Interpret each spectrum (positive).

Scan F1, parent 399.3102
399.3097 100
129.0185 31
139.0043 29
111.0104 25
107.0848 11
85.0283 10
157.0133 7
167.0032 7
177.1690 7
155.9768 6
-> Unassigned. Observed at 217 s.

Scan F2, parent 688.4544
184.0738 100
86.0959 31 C5H12N+
124.9998 20
185.0782 6
688.4472 4
98.9834 2
-> Best ion formula, uncertain: C36H67NO9P+. Observed at 220 s.

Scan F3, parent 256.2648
256.2652 100 precursor
88.0752 18 C4H10NO+
102.0905 9 C5H12NO+
116.1072 5 C6H14NO+
158.1529 3 C9H20NO+ loss of C7H14
95.0862 3 C7H11+
83.0853 3 C6H11+
129.9400 2
130.1202 2
81.0697 2 C6H9+
-> Likely Palmitamide, CCCCCCCCCCCCCCCC(N)=O or a close isomer (C16H33NO, [M+H]+). Likely class: Fatty Acyls. Observed at 220 s.
Chance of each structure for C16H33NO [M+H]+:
- Palmitamide, CCCCCCCCCCCCCCCC(N)=O: 0.73
- other: 0.27

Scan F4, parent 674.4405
184.0739 100
86.0966 24 C5H12N+
125.0003 21
89.0586 5
185.0804 4
143.0135 3
104.1071 2
-> Best ion formula, uncertain: C35H65NO9P+. Likely class: Glycerophospholipids. Observed at 222 s.

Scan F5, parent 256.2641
256.2640 100 precursor
88.0749 17 C4H10NO+
81.0712 11 C6H9+
102.0926 10 C5H12NO+
95.0876 7
213.1249 4
212.2390 4 C14H30N+ loss of C2H4O
87.0639 3
150.1288 3
98.9865 3
-> Best ion formula, uncertain: C16H34NO+. Observed at 223 s.

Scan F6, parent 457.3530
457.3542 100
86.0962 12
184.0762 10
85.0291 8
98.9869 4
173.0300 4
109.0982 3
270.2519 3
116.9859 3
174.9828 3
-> Small ions: 86.0962 C5H12N+, 85.0291 C4H5O2+. Observed at 227 s.

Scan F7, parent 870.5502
184.0742 100
86.0963 19 C5H12N+
125.0005 14
185.0789 5
-> Best ion formula, uncertain: C46H81NO12P+. Likely class: Glycerophospholipids. Observed at 228 s.
Chance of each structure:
- CCCCCC(O)C=CC1C(=O)CC(O)C1CCCCCCC(=O)OC(COC(=O)CCCCCCCCc1oc(CCC)c(C)c1C)COP(=O)(O)OCC[N+](C)(C)C as [M+H]+: 0.15
- CCCCCC(O)C=CC1C(=O)CC(O)C1CCCCCCC(=O)OCC(COP(=O)(O)OCC[N+](C)(C)C)OC(=O)CCCCCCCCc1oc(CCC)c(C)c1C as [M+H]+: 0.08
- CCC=CCC(C=CC1C2CC(OO2)C1CC=CCCCC(=O)OC(COC(=O)CCCCCCCC=CCCCCCCCC)COP(=O)([O-])OCC[N+](C)(C)C)OO as [M+H]+: 0.03
- other: 0.74

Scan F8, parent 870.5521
184.0745 100
86.0969 18 C5H12N+
125.0011 14
185.0790 5
-> Best ion formula, uncertain: C46H81NO12P+. Likely class: Glycerophospholipids. Observed at 229 s.
Chance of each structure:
- CCCCCC(O)C=CC1C(=O)CC(O)C1CCCCCCC(=O)OC(COC(=O)CCCCCCCCc1oc(CCC)c(C)c1C)COP(=O)(O)OCC[N+](C)(C)C as [M+H]+: 0.15
- CCCCCC(O)C=CC1C(=O)CC(O)C1CCCCCCC(=O)OCC(COP(=O)(O)OCC[N+](C)(C)C)OC(=O)CCCCCCCCc1oc(CCC)c(C)c1C as [M+H]+: 0.08
- CCC=CCC(C=CC1C2CC(OO2)C1CC=CCCCC(=O)OC(COC(=O)CCCCCCCC=CCCCCCCCC)COP(=O)([O-])OCC[N+](C)(C)C)OO as [M+H]+: 0.03
- other: 0.74

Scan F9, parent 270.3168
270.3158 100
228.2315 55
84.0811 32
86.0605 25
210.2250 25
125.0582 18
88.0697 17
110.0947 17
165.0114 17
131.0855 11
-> Composition C18H40N+; not identified further. A better scan would help confirm this. Observed at 230 s.

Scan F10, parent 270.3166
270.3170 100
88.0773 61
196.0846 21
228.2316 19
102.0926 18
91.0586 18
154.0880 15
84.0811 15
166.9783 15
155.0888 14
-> Composition C18H40N+; not identified further. A better scan would help confirm this. Observed at 232 s.

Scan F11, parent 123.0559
80.0498 100 C5H6N+ loss of HNCO
123.0551 41 precursor
96.0427 15 C5H6NO+ loss of HCN
92.9493 7
103.0561 6
83.0588 4
-> Tentatively Nicotinamide, NC(=O)c1cccnc1 or a related isomer (C6H6N2O, [M+H]+). Likely class: Pyridines and derivatives. Observed at 232 s.
Chance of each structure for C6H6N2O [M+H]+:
- Nicotinamide, NC(=O)c1cccnc1: 0.39
- Isonicotinamide, NC(=O)c1ccncc1: 0.07
- other: 0.54

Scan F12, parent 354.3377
95.0859 100 C7H11+
86.0964 80
93.0700 70 C7H9+
125.0021 65
81.0682 52 C6H9+
77.8962 51
97.0998 33 C7H13+
79.0442 29
175.9117 28
246.1027 27
-> Best ion formula, uncertain: C22H44NO2+. Observed at 232 s.

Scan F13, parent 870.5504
184.0738 100
86.0958 18 C5H12N+
124.9998 14
185.0776 5
104.1062 2
-> Best ion formula, uncertain: C46H81NO12P+. Likely class: Glycerophospholipids. Observed at 235 s.
Chance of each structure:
- CCCCCC(O)C=CC1C(=O)CC(O)C1CCCCCCC(=O)OC(COC(=O)CCCCCCCCc1oc(CCC)c(C)c1C)COP(=O)(O)OCC[N+](C)(C)C as [M+H]+: 0.15
- CCCCCC(O)C=CC1C(=O)CC(O)C1CCCCCCC(=O)OCC(COP(=O)(O)OCC[N+](C)(C)C)OC(=O)CCCCCCCCc1oc(CCC)c(C)c1C as [M+H]+: 0.08
- CCC=CCC(C=CC1C2CC(OO2)C1CC=CCCCC(=O)OC(COC(=O)CCCCCCCC=CCCCCCCCC)COP(=O)([O-])OCC[N+](C)(C)C)OO as [M+H]+: 0.03
- other: 0.74

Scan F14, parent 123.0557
80.0507 100 C5H6N+ loss of HNCO
123.0556 69 precursor
96.0436 15 C5H6NO+ loss of HCN
74.9462 6
78.0288 6
84.9191 2
-> Likely Nicotinamide, NC(=O)c1cccnc1 (C6H6N2O, [M+H]+). Likely class: Pyridines and derivatives. Observed at 240 s.
Chance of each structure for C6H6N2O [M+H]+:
- Nicotinamide, NC(=O)c1cccnc1: 0.86
- other: 0.14

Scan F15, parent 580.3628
184.0746 100
124.9994 54
86.0956 41 C5H12N+
439.3393 10 C26H47O5+
110.0709 7
104.1107 7
109.1012 7 C8H13+
133.0961 6
98.9879 6
185.0787 6
-> Best ion formula, uncertain: C28H55NO9P+. Likely class: Glycerophospholipids. Observed at 244 s.

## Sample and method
Sample origin: Mus musculus
Acquired on: maXis
Material: heart tissue
Health: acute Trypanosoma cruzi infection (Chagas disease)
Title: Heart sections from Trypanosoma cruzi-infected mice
